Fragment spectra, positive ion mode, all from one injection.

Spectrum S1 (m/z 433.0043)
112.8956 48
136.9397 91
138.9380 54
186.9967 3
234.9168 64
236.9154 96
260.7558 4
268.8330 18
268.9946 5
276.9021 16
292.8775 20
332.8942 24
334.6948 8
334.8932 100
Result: Reads as inorganic or metal-containing ion. RT 0.4 min.

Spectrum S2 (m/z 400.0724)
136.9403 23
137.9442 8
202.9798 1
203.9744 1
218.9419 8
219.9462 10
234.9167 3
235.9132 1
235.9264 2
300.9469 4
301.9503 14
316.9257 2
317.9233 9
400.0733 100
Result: The ion is C17H19KN3O4S+. Another ion of the same compound would help confirm this. RT 0.4 min.

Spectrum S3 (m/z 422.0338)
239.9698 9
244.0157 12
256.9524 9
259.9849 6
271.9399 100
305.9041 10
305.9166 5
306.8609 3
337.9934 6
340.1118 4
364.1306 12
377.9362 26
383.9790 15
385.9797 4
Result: Reads as inorganic or metal-containing ion. RT 0.5 min.

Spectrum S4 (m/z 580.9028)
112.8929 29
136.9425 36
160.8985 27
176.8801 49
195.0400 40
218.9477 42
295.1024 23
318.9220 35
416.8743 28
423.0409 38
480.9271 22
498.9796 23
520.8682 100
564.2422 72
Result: Reads as inorganic or metal-containing ion. RT 0.5 min.

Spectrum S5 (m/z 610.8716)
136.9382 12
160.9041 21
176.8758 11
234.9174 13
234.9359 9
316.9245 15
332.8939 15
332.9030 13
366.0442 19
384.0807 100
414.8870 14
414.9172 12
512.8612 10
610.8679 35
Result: Reads as inorganic or metal-containing ion. RT 0.5 min.

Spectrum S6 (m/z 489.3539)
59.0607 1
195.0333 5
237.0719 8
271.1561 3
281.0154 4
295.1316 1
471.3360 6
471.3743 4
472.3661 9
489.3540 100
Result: Tentative composition C28H50NaO5+. Another ion of the same compound would help confirm this. RT 1.0 min.

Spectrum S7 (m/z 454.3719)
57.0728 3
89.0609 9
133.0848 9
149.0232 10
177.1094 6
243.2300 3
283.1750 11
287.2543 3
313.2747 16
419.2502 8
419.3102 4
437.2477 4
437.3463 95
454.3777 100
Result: Tentative composition C23H52NO7+. This scan alone may not settle the call. RT 1.5 min.
Annotated peaks: 89.0609 C4H9O2+ | 283.1750 C12H27O7+ loss of C11H25N | 437.3463 C23H49O7+ loss of NH3 | 454.3777 C23H52NO7+ precursor
Structure candidates for C23H48O7 [M+NH4]+, most likely first: CCCCCCCCCCCOCCOCCOCCOCCOCCOCCO, p=19% | something else, p=81%

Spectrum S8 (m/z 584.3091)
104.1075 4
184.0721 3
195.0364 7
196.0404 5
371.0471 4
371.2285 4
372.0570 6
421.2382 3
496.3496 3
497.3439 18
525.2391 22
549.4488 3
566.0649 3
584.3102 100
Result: Precursor loses C3H9N to 525.2391. Small ions: 104.1075 C5H14NO+. No formula scored well. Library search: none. RT 1.6 min.

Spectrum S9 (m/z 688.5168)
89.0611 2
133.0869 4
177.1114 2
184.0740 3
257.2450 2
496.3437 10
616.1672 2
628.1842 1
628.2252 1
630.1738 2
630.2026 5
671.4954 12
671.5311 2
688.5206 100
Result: Precursor loses NH3 to 671.4954. Small ions: 133.0869 C6H13O3+. No formula scored well. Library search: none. RT 1.6 min.

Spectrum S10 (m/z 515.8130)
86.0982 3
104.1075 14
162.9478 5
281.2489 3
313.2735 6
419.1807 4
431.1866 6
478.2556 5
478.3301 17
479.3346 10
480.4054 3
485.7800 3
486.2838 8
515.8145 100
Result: Small ions: 104.1075 C5H14NO+. No formula scored well. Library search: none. RT 1.7 min.

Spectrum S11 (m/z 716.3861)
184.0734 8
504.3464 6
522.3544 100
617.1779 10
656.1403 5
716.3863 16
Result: Formula candidates: C35H58NO14+ (score 0.13, explains 56%). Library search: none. RT 1.9 min.

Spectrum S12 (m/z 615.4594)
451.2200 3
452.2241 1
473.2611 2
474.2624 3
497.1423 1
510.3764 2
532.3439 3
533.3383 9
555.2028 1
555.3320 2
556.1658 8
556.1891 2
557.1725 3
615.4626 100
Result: The ion is C36H64NaO6+. Another ion of the same compound would help confirm this. RT 2.0 min.

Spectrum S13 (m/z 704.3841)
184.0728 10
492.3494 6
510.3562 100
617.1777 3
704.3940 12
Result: Formula candidates: C34H58NO14+ (score 0.17, explains 90%). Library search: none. RT 2.1 min.

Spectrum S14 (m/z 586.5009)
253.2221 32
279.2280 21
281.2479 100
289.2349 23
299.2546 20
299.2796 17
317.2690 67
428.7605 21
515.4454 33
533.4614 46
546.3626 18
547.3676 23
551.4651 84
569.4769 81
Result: Precursor loses NH3 to 569.4769, H2O + NH3 to 551.4651. No formula scored well. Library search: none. RT 2.4 min.

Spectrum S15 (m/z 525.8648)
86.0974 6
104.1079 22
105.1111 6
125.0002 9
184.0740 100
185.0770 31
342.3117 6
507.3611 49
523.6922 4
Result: Small ions: 104.1079 C5H14NO+, 86.0974 C5H12N+. No formula scored well. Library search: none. RT 2.4 min.

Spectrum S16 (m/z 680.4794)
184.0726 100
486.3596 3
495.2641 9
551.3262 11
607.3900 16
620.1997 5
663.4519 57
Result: Tentative composition C42H67NO4P+. This spectrum alone may not be enough to confirm it. RT 2.6 min.

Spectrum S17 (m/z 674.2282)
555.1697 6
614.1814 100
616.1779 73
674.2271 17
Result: No formula scored well. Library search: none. RT 3.0 min.

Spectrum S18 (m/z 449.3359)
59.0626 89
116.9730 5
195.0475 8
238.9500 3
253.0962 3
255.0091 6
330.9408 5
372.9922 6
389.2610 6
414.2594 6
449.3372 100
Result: The ion is C26H45N2O4+. Another ion of the same compound would help confirm this. RT 3.1 min.

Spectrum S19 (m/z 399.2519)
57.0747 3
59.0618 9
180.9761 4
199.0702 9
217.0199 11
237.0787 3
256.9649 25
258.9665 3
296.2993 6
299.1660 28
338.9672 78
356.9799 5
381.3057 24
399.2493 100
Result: Tentative composition C18H40O7P+. RT 3.2 min.

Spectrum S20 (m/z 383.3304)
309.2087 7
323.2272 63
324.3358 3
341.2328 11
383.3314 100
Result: Tentative composition C27H43O+. This spectrum alone may not be enough to confirm it. RT 3.2 min.

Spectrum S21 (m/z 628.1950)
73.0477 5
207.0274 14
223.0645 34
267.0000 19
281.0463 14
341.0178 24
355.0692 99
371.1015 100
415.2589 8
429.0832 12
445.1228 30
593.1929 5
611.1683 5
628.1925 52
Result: Reads as siloxane background ion. RT 3.2 min.

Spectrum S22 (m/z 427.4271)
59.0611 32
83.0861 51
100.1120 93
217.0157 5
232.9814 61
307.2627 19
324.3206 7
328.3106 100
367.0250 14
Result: Small ions: 100.1120 C6H14N+, 83.0861 C6H11+, 59.0611 C2H7N2+. No formula scored well. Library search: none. RT 3.4 min.

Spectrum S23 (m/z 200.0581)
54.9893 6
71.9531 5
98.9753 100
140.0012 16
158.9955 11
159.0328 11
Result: Likely calcium adduct ion: CaC7H14NO3+. RT 3.4 min.

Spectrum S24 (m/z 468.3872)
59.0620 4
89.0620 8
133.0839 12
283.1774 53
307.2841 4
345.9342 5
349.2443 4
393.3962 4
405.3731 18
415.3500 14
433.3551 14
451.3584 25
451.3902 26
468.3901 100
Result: Tentative composition C24H54NO7+. This spectrum alone may not be enough to confirm it. RT 3.6 min.

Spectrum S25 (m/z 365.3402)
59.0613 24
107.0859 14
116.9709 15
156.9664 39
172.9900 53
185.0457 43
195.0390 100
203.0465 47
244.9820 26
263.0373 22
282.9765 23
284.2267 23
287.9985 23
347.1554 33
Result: Small ions: 107.0859 C8H11+, 59.0613 C2H7N2+. No formula scored well. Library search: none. RT 3.8 min.

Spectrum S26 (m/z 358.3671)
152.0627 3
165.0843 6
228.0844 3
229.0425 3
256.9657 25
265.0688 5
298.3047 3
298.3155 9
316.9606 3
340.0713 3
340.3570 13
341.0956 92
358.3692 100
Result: Tentative composition C22H48NO2+. Much of the strong signal is not assigned to this ion. RT 3.8 min.

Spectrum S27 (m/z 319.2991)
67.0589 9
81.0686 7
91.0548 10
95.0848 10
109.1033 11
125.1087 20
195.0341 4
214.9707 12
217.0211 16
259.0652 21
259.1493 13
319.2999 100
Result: The ion is C22H39O+. Another ion of the same compound would help confirm this. RT 3.9 min.

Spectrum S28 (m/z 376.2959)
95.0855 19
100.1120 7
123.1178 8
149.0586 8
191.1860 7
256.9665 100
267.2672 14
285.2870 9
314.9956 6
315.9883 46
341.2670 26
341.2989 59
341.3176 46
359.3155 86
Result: Small ions: 123.1178 C9H15+, 100.1120 C6H14N+, 95.0855 C7H11+. No formula scored well. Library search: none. RT 4.6 min.

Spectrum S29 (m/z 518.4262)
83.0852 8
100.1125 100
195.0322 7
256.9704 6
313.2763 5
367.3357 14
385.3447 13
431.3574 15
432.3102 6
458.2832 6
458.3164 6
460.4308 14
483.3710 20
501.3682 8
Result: Small ions: 100.1125 C6H14N+, 83.0852 C6H11+. No formula scored well. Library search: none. RT 5.0 min.

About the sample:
Organism: Homo sapiens
Sample: clinical group: treatment-resistant depression; treatment: electroconvulsive therapy; method: QTOF positive mode; time: baseline before first ECT; material: blood plasma
Data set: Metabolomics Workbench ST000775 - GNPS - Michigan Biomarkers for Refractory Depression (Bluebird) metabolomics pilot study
